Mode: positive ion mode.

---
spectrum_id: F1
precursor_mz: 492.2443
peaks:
  - {mz: 71.0851, intensity: 14, assignment: "C5H11+"}
  - {mz: 87.0436, intensity: 12, assignment: "C4H7O2+"}
  - {mz: 89.0591, intensity: 36, assignment: "C4H9O2+"}
  - {mz: 133.0851, intensity: 29, assignment: "C6H13O3+"}
  - {mz: 136.0750, intensity: 100, assignment: "C8H10NO+"}
  - {mz: 223.1066, intensity: 15, assignment: "C11H15N2O3+"}
  - {mz: 251.1010, intensity: 12, assignment: "C12H15N2O4+"}
  - {mz: 360.8368, intensity: 12}
  - {mz: 469.8000, intensity: 23}
  - {mz: 487.8112, intensity: 14}
Interpretation: C23H34N5O7+; most likely C23H33N5O7 as [M+H]+. No structure assigned. A better scan would help confirm this. The spectrum may be mixed. Eluted at 315 s. Energy setting: 35.
Chance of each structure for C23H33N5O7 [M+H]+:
- CC(C)CC(NC(=O)C1CCC(=O)N1)C(=O)NC(CO)C(=O)NC(Cc1ccc(O)cc1)C(N)=O (in silico), p=11%
- none of these, p=89%

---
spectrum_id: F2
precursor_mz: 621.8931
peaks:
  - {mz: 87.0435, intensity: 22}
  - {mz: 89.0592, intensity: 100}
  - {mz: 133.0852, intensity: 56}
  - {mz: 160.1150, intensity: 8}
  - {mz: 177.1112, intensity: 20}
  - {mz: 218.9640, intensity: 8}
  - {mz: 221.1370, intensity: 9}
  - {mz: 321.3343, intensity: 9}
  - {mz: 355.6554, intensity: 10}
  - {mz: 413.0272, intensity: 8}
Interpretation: Not annotated. The spectrum may be mixed. Eluted at 315 s. Energy setting: 35.

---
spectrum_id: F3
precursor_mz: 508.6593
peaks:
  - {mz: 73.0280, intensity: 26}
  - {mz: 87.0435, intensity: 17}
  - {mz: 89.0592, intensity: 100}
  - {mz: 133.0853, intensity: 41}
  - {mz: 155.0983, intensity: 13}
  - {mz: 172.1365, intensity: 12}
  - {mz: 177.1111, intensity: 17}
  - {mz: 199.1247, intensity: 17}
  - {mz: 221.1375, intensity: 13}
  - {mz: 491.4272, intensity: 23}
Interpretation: No confident match or formula. The spectrum may be mixed. Eluted at 315 s. Energy setting: 35.

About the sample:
Sample origin: Homo sapiens
Acquired on: Obitrap ID-X Tribrid
Time: 2-10 days (fresh, pre-placement)
Clinical group: deceased body donor
Material: tibial bone
Decomposition stage: Fresh
Method: HILIC, positive ESI, metabolomics
Study: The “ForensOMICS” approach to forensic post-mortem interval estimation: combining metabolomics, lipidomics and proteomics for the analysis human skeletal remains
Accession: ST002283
